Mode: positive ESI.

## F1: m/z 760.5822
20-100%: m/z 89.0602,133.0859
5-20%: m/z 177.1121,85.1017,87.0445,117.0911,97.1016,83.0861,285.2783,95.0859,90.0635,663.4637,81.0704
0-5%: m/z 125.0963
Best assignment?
Ion formula probably C38H82NO13+. This scan alone may not settle the call. RT = 5.7 min.
Possible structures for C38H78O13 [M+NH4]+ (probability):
- CCCCCCCCCCCCCCOCCOCCOCCOCCOCCOCCOCCOCCOCCOCCOCCOCCO 25%
- something else 75%
Assigned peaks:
- 285.2783 C18H37O2+
- 177.1121 C8H17O4+
- 117.0911 C6H13O2+
- 97.1016 C7H13+
- 95.0859 C7H11+
- 89.0602 C4H9O2+
- 87.0445 C4H7O2+
- 85.1017 C6H13+
- 83.0861 C6H11+
- 81.0704 C6H9+

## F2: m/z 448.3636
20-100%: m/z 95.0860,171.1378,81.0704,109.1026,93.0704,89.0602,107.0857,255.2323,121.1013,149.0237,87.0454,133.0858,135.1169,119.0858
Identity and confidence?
Ion formula probably C24H50NO6+. This ion alone may not settle the call. RT = 5.7 min

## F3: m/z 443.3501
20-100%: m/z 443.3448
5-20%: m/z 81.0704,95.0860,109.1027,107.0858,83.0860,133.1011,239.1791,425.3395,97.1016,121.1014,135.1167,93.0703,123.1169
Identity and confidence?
Mass differences fit H2O to 425.3395. Fragments with one fitting formula: 135.1167 C10H15+, 123.1169 C9H15+, 107.0858 C8H11+, 97.1016 C7H13+, 95.0860 C7H11+, 93.0703 C7H9+, 83.0860 C6H11+, 81.0704 C6H9+. RT = 5.7 min

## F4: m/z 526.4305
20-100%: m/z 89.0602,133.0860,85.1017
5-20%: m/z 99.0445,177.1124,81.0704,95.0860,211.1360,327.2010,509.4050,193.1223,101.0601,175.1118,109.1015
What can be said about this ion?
Likely formula C27H56O8 ([M+NH4]+, ion C27H60NO8+). Likely class: Organooxygen compounds. This scan alone may not settle the call. RT = 5.8 min.
Possible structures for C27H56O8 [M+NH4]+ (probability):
- CCCCCCCCCCCCCOCCOCCOCCOCCOCCOCCOCCO 15%
- CCCCCCCCCCCC(C)OCCOCCOCCOCCOCCOCCOCCO (in silico) 8%
- something else 77%
Assigned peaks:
- 509.4050 C27H57O8+
- 327.2010 C14H31O8+
- 193.1223 C12H17O2+
- 175.1118 C12H15O+
- 109.1015 C8H13+
- 101.0601 C5H9O2+
- 99.0445 C5H7O2+
- 95.0860 C7H11+
- 85.1017 C6H13+
- 81.0704 C6H9+

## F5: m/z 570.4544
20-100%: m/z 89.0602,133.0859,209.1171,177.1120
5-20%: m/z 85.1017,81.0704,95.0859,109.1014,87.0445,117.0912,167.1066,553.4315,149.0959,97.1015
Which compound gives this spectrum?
Ion formula probably C29H64NO9+. This scan alone may not settle the call. RT = 5.8 min.
Assigned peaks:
- 553.4315 C29H61O9+
- 209.1171 C12H17O3+
- 177.1120 C8H17O4+
- 167.1066 C10H15O2+
- 117.0912 C6H13O2+
- 109.1014 C8H13+
- 97.1015 C7H13+
- 95.0859 C7H11+
- 89.0602 C4H9O2+
- 87.0445 C4H7O2+
- 85.1017 C6H13+
- 81.0704 C6H9+

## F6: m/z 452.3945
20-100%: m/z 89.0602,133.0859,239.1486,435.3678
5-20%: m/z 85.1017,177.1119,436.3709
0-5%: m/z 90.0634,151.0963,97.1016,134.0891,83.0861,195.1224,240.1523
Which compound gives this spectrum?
Tentatively CCCCCCCCCCCCCCOCCOCCOCCOCCOCCO or a related isomer (C24H50O6, [M+NH4]+). Likely class: Organooxygen compounds. RT = 5.8 min.
Possible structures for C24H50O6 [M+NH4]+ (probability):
- CCCCCCCCCCCCCCOCCOCCOCCOCCOCCO 55%
- something else 45%
Assigned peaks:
- 435.3678 C24H51O6+
- 239.1486 C10H23O6+
- 151.0963 C6H15O4+
- 97.1016 C7H13+
- 85.1017 C6H13+

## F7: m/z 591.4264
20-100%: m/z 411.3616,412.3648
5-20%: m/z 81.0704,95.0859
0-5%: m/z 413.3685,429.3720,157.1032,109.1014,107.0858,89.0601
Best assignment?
Tentatively CCC(CCC(C)C1CCC2C3C(=O)C=C4CC(OC5OC(CO)C(O)C(O)C5O)CCC4(C)C3CCC12C)C(C)C or a related isomer (C35H58O7, [M+H]+). Likely class: Steroids and steroid derivatives. RT = 5.8 min.
Possible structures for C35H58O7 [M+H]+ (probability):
- CCC(CCC(C)C1CCC2C3C(=O)C=C4CC(OC5OC(CO)C(O)C(O)C5O)CCC4(C)C3CCC12C)C(C)C 66%
- something else 34%
Assigned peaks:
- 429.3720 C29H49O2+
- 411.3616 C29H47O+
- 95.0859 C7H11+
- 81.0704 C6H9+

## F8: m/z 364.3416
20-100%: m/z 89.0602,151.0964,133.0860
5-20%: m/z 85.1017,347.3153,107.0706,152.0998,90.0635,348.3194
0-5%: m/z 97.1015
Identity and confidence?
Tentatively 2-[2-(2-tetradecoxyethoxy)ethoxy]ethanol, CCCCCCCCCCCCCCOCCOCCOCCO or a related isomer (C20H42O4, [M+NH4]+). Likely class: Organooxygen compounds. RT = 5.8 min.
Possible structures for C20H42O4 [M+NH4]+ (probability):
- 2-[2-(2-tetradecoxyethoxy)ethoxy]ethanol, CCCCCCCCCCCCCCOCCOCCOCCO 61%
- something else 39%
Assigned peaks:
- 347.3153 C20H43O4+
- 151.0964 C6H15O4+
- 107.0706 C4H11O3+
- 85.1017 C6H13+

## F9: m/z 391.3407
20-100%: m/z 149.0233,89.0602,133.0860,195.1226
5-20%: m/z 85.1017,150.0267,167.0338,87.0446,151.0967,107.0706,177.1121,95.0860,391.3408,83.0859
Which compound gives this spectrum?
The ion is C22H47O5+. Likely class: Organooxygen compounds. RT = 5.8 min.
Assigned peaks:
- 391.3408 precursor
- 195.1226 C8H19O5+
- 151.0967 C6H15O4+
- 107.0706 C4H11O3+
- 95.0860 C7H11+
- 87.0446 C4H7O2+
- 85.1017 C6H13+
- 83.0859 C6H11+

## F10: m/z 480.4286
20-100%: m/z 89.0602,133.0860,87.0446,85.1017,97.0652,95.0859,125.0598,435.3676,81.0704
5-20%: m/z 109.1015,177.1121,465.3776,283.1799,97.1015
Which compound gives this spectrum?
Ion formula probably C26H58NO6+. This scan alone may not settle the call. RT = 5.8 min.
Possible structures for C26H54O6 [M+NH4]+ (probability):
- 2-[2-[2-[2-(2-hexadecoxyethoxy)ethoxy]ethoxy]ethoxy]ethanol, CCCCCCCCCCCCCCCCOCCOCCOCCOCCOCCO 30%
- something else 70%
Assigned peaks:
- 435.3676 C24H51O6+
- 125.0598 C7H9O2+
- 109.1015 C8H13+
- 97.1015 C7H13+
- 97.0652 C6H9O+
- 95.0859 C7H11+
- 87.0446 C4H7O2+
- 85.1017 C6H13+
- 81.0704 C6H9+

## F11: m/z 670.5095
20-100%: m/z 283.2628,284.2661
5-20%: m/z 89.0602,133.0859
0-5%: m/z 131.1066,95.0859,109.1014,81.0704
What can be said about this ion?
Tentatively CCCCCCCCCCCCCCCC(=O)OCCOCCOCCOCCOCCOCCOCCOCCOCCO or a related isomer (C34H68O11, [M+NH4]+). Likely class: Fatty Acyls. RT = 5.8 min.
Possible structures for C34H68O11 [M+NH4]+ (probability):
- CCCCCCCCCCCCCCCC(=O)OCCOCCOCCOCCOCCOCCOCCOCCOCCO 38%
- something else 62%
Assigned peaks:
- 283.2628 C18H35O2+
- 131.1066 C7H15O2+
- 95.0859 C7H11+
- 89.0602 C4H9O2+

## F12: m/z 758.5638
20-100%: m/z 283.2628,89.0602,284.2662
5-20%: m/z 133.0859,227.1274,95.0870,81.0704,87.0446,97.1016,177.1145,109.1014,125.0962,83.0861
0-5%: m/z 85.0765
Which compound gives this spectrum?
Tentatively CCCCCCCCCCCCCCCC(=O)OCCOCCOCCOCCOCCOCCOCCOCCOCCOCCOCCO or a related isomer (C38H76O13, [M+NH4]+). RT = 5.8 min.
Possible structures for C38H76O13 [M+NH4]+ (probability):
- CCCCCCCCCCCCCCCC(=O)OCCOCCOCCOCCOCCOCCOCCOCCOCCOCCOCCO 63%
- something else 37%
Assigned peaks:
- 283.2628 C18H35O2+
- 227.1274 C12H19O4+
- 109.1014 C8H13+
- 97.1016 C7H13+
- 89.0602 C4H9O2+
- 87.0446 C4H7O2+
- 83.0861 C6H11+
- 81.0704 C6H9+

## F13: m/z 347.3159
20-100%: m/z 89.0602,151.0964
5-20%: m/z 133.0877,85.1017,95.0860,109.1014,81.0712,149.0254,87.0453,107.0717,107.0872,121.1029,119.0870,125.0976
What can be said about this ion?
Likely formula C20H42O4 ([M+H]+, ion C20H43O4+). Likely class: Organooxygen compounds. This scan alone may not settle the call. RT = 5.8 min.
Possible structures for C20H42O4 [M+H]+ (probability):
- 2-[2-(2-tetradecoxyethoxy)ethoxy]ethanol, CCCCCCCCCCCCCCOCCOCCOCCO 14%
- CCCCCCCCCCCCOCCOCC(C)OCC(C)O (in silico) 5%
- something else 81%
Assigned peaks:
- 151.0964 C6H15O4+
- 109.1014 C8H13+
- 95.0860 C7H11+
- 85.1017 C6H13+

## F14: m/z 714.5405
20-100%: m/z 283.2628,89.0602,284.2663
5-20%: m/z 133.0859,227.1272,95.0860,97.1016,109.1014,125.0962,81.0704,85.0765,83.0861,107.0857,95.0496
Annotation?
Fragments with one fitting formula: 109.1014 C8H13+, 107.0857 C8H11+, 97.1016 C7H13+, 95.0860 C7H11+, 95.0496 C6H7O+, 89.0602 C4H9O2+, 85.0765 C4H9N2+, 83.0861 C6H11+, 81.0704 C6H9+. Often a marker: 89.0602 (polyethylene glycol unit); isomers are possible. RT = 5.8 min

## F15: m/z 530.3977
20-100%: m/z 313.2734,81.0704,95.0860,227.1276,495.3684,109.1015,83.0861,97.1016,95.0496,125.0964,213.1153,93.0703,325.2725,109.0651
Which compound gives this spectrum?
Fragments with one fitting formula: 109.1015 C8H13+, 109.0651 C7H9O+, 97.1016 C7H13+, 95.0860 C7H11+, 95.0496 C6H7O+, 93.0703 C7H9+, 83.0861 C6H11+, 81.0704 C6H9+. RT = 5.8 min

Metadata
Listed for the study as a whole: Homo sapiens, environmental samples
Acquired on: Orbitrap (Q-Exactive)
Preparation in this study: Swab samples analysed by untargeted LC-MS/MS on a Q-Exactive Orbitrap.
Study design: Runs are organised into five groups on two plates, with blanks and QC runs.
Material: swab
